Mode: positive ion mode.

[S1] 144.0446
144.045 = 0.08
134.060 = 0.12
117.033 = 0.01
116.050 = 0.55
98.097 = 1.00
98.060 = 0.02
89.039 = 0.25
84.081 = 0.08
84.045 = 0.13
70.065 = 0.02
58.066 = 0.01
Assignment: Composition C9H6NO+; not identified further. Retention time: 68 s.

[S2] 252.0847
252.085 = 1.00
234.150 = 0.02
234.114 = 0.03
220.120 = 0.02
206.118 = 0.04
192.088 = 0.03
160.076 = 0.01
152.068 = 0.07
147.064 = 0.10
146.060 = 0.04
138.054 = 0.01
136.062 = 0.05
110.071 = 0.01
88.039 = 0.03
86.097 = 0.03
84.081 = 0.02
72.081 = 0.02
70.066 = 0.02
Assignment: Composition C10H15NNaO5+; not identified further. This ion alone may not settle the call. Retention time: 53 s.

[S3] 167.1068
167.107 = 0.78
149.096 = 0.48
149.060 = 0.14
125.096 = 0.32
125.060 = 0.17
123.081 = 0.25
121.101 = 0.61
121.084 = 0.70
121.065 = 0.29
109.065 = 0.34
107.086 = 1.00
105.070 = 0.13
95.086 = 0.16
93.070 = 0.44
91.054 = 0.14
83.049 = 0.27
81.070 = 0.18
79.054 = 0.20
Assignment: Losses from the precursor: H2O to 149.096, C2H2O to 125.096, C2H6O to 121.065, C2H4O2 to 107.086. Small ions: 149.096 C10H13O+, 125.096 C8H13O+, 125.060 C7H9O2+, 123.081 C8H11O+, 121.065 C8H9O+, 109.065 C7H9O+, 107.086 C8H11+, 105.070 C8H9+, 95.086 C7H11+, 93.070 C7H9+, 91.054 C7H7+, 83.049 C5H7O+, 81.070 C6H9+, 79.054 C6H7+. Retention time: 65 s.

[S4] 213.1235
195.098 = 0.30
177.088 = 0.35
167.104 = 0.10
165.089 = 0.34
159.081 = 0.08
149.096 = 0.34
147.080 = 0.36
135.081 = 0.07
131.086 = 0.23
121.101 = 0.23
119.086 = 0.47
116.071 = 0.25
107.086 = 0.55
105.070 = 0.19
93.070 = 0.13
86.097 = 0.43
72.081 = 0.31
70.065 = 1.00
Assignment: C10H17N2O3+; most likely C10H16N2O3 as [M+H]+. No structure assigned. Estimated probability 0.81. Retention time: 61 s.
Structure candidates for C10H16N2O3 [M+H]+, most likely first: Pro-Pro, O=C(O)C1CCCN1C(=O)C1CCCN1 (11%); other (89%)
Peak assignments: 70.065: C4H8N+; 72.081: C4H10N+; 86.097: C5H12N+; 93.070: C7H9+; 105.070: C8H9+; 107.086: C8H11+; 116.071: C5H10NO2+; 119.086: C9H11+; 135.081: C9H11O+

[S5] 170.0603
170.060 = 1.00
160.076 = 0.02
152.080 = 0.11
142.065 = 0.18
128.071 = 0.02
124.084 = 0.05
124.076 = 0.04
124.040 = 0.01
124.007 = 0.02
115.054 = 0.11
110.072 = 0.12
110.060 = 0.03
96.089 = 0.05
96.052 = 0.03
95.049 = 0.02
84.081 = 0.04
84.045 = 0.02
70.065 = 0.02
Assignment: C11H8NO+; most likely C11H7NO as [M+H]+. No structure assigned. Retention time: 53 s.

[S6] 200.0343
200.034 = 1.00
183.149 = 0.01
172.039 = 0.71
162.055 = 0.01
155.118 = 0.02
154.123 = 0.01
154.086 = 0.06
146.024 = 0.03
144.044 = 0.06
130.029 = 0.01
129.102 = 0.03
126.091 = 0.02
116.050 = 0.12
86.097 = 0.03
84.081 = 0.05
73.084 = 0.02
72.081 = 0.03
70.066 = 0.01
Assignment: Ion formula probably C11H6NO3+. Estimated probability 0.76. Retention time: 57 s.
Structure candidates, most likely first: 2-(2,5-dioxopyrrol-1-yl)benzoic acid, O=C(O)c1ccccc1N1C(=O)C=CC1=O as [M+H-H2O]+ (28%); furo[3,2-g]quinoline-4,9-dione, O=C1c2cccnc2C(=O)c2occc21 as [M+H]+ (4%); other (68%)
Peak assignments: 116.050: C8H6N+; 144.044: C9H6NO+; 172.039: C10H6NO2+; 200.034: C11H6NO3+ (precursor)

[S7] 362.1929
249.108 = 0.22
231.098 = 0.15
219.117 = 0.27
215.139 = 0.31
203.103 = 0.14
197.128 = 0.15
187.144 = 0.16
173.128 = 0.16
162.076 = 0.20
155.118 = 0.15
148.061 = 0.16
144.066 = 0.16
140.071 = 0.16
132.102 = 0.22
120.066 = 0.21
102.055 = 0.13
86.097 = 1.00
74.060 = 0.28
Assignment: Tentatively Thr-Ile-Glu, CCC(C)C(NC(=O)C(N)C(C)O)C(=O)NC(CCC(=O)O)C(=O)O or a related isomer (C15H27N3O7, [M+H]+). Estimated probability 0.51. Retention time: 59 s.
Peak assignments: 74.060: C3H8NO+; 86.097: C5H12N+; 102.055: C4H8NO2+; 120.066: C4H10NO3+; 132.102: C6H14NO2+; 140.071: C7H10NO2+; 144.066: C6H10NO3+; 148.061: C5H10NO4+; 155.118: C8H15N2O+; 162.076: C6H12NO4+; 173.128: C8H17N2O2+; 187.144: C9H19N2O2+; 197.128: C10H17N2O2+; 203.103: C8H15N2O4+; 215.139: C10H19N2O3+; 231.098: C9H15N2O5+; 249.108: C9H17N2O6+

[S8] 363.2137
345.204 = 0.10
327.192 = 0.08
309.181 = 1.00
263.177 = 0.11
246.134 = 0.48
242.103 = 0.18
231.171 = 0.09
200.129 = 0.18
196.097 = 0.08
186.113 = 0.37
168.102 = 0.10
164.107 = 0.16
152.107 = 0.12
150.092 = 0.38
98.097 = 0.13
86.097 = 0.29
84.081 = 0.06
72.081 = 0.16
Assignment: C16H31N2O7+; most likely C16H30N2O7 as [M+H]+. No structure assigned. Estimated probability 0.73. Retention time: 66 s.
Peak assignments: 72.081: C4H10N+; 84.081: C5H10N+; 86.097: C5H12N+; 98.097: C6H12N+; 150.092: C9H12NO+; 152.107: C9H14NO+; 164.107: C10H14NO+; 168.102: C9H14NO2+; 186.113: C9H16NO3+; 196.097: C10H14NO3+; 200.129: C10H18NO3+; 231.171: C11H23N2O3+; 246.134: C11H20NO5+; 309.181: C16H25N2O4+; 327.192: C16H27N2O5+

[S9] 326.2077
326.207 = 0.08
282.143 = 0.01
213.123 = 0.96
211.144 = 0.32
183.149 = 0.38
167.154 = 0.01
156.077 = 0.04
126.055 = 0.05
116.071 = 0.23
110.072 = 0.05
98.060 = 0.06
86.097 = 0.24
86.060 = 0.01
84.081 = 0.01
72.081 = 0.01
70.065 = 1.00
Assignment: Tentatively Ile-Pro-Pro, CCC(C)C(N)C(=O)N1CCCC1C(=O)N1CCCC1C(=O)O or a related isomer (C16H27N3O4, [M+H]+). Estimated probability 0.57. Retention time: 65 s.
Structure candidates for C16H27N3O4 [M+H]+, most likely first: Ile-Pro-Pro, CCC(C)C(N)C(=O)N1CCCC1C(=O)N1CCCC1C(=O)O (57%); Leu-Pro-Pro, CC(C)CC(N)C(=O)N1CCCC1C(=O)N1CCCC1C(=O)O (13%); other (30%)
Peak assignments: 70.065: C4H8N+; 86.097: C5H12N+; 98.060: C5H8NO+; 110.072: C5H8N3+; 116.071: C5H10NO2+; 126.055: C6H8NO2+; 156.077: C6H10N3O2+; 183.149: C10H19N2O+; 211.144: C11H19N2O2+; 213.123: C10H17N2O3+; 326.207: C16H28N3O4+ (precursor)

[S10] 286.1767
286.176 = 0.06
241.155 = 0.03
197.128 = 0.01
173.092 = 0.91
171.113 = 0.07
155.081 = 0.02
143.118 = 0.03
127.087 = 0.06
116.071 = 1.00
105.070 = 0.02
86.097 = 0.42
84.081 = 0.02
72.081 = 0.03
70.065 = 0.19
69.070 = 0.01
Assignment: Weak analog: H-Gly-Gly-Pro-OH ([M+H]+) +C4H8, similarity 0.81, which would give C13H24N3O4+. Tentative formulas, best first: C13H24N3O4+, score 0.38. Small ions: 173.092 C7H13N2O3+, 171.113 C8H15N2O2+, 127.087 C6H11N2O+, 116.071 C5H10NO2+, 86.097 C5H12N+, 70.065 C4H8N+. Retention time: 62 s.

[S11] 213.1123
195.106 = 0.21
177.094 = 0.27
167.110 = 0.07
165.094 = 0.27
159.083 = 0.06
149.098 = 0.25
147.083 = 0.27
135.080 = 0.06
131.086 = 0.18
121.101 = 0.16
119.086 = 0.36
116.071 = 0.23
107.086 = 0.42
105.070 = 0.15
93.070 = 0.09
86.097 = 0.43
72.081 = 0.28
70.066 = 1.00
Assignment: Small ions: 135.080 C9H11O+, 119.086 C9H11+, 107.086 C8H11+, 105.070 C8H9+, 93.070 C7H9+, 72.081 C4H10N+, 70.066 C4H8N+. Retention time: 60 s.

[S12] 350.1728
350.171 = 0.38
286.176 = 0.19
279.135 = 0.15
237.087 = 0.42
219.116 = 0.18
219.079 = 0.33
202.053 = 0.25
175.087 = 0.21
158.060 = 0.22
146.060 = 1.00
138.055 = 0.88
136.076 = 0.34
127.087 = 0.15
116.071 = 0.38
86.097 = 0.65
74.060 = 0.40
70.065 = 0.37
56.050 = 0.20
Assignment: Small ions: 138.055 C7H8NO2+, 136.076 C8H10NO+, 127.087 C6H11N2O+, 116.071 C5H10NO2+, 86.097 C5H12N+, 74.060 C3H8NO+, 70.065 C4H8N+, 56.050 C3H6N+. Retention time: 55 s.

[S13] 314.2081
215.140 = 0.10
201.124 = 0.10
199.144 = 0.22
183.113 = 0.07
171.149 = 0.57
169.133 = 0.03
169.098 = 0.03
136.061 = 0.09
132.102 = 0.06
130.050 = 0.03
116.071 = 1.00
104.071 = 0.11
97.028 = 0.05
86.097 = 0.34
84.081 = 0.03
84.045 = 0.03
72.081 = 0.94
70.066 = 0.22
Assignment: Tentatively Val-Val-Pro, CC(C)C(N)C(=O)NC(C(=O)N1CCCC1C(=O)O)C(C)C or a related isomer (C15H27N3O4, [M+H]+). Estimated probability 0.59. Retention time: 52 s.
Structure candidates for C15H27N3O4 [M+H]+, most likely first: Val-Val-Pro, CC(C)C(N)C(=O)NC(C(=O)N1CCCC1C(=O)O)C(C)C (59%); other (41%)
Peak assignments: 70.066: C4H8N+; 72.081: C4H10N+; 86.097: C5H12N+; 97.028: C5H5O2+; 104.071: C4H10NO2+; 116.071: C5H10NO2+; 132.102: C6H14NO2+; 136.061: C4H10NO4+; 171.149: C9H19N2O+; 183.113: C9H15N2O2+; 199.144: C10H19N2O2+; 201.124: C9H17N2O3+

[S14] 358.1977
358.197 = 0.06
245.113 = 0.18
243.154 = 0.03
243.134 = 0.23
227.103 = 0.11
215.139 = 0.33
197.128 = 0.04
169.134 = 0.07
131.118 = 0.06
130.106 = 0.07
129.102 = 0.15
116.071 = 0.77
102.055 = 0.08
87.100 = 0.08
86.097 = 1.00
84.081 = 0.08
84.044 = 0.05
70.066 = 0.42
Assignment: Tentatively Ile-Glu-Pro, CCC(C)C(N)C(=O)NC(CCC(=O)O)C(=O)N1CCCC1C(=O)O or a related isomer (C16H27N3O6, [M+H]+). Class: Carboxylic acids and derivatives. Estimated probability 0.52. Retention time: 53 s.
Structure candidates for C16H27N3O6 [M+H]+, most likely first: Ile-Glu-Pro, CCC(C)C(N)C(=O)NC(CCC(=O)O)C(=O)N1CCCC1C(=O)O (26%); Leu-Glu-Pro, CC(C)CC(N)C(=O)NC(CCC(=O)O)C(=O)N1CCCC1C(=O)O (8%); other (66%)
Peak assignments: 70.066: C4H8N+; 84.044: C4H6NO+; 84.081: C5H10N+; 86.097: C5H12N+; 102.055: C4H8NO2+; 116.071: C5H10NO2+; 129.102: C6H13N2O+; 131.118: C6H15N2O+; 169.134: C9H17N2O+; 197.128: C10H17N2O2+; 215.139: C10H19N2O3+; 227.103: C10H15N2O4+; 243.134: C11H19N2O4+; 245.113: C10H17N2O5+; 358.197: C16H28N3O6+ (precursor)

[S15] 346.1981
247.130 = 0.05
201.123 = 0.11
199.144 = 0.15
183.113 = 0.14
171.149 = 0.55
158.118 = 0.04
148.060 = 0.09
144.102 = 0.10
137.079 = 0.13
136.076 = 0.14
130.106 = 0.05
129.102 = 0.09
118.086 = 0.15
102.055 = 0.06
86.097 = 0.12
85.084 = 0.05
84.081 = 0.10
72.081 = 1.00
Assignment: Tentatively Val-Val-Glu, CC(C)C(N)C(=O)NC(C(=O)NC(CCC(=O)O)C(=O)O)C(C)C or a related isomer (C15H27N3O6, [M+H]+). Estimated probability 0.51. Retention time: 56 s.
Structure candidates for C15H27N3O6 [M+H]+, most likely first: Val-Val-Glu, CC(C)C(N)C(=O)NC(C(=O)NC(CCC(=O)O)C(=O)O)C(C)C (23%); Val-Glu-Val, CC(C)C(N)C(=O)NC(CCC(=O)O)C(=O)NC(C(=O)O)C(C)C (3%); other (74%)
Peak assignments: 72.081: C4H10N+; 84.081: C5H10N+; 86.097: C5H12N+; 102.055: C4H8NO2+; 118.086: C5H12NO2+; 129.102: C6H13N2O+; 136.076: C8H10NO+; 144.102: C7H14NO2+; 148.060: C5H10NO4+; 158.118: C8H16NO2+; 171.149: C9H19N2O+; 183.113: C9H15N2O2+; 199.144: C10H19N2O2+; 201.123: C9H17N2O3+; 247.130: C10H19N2O5+

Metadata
Source given for the study: environmental samples
MS platform: Q Exactive
Method: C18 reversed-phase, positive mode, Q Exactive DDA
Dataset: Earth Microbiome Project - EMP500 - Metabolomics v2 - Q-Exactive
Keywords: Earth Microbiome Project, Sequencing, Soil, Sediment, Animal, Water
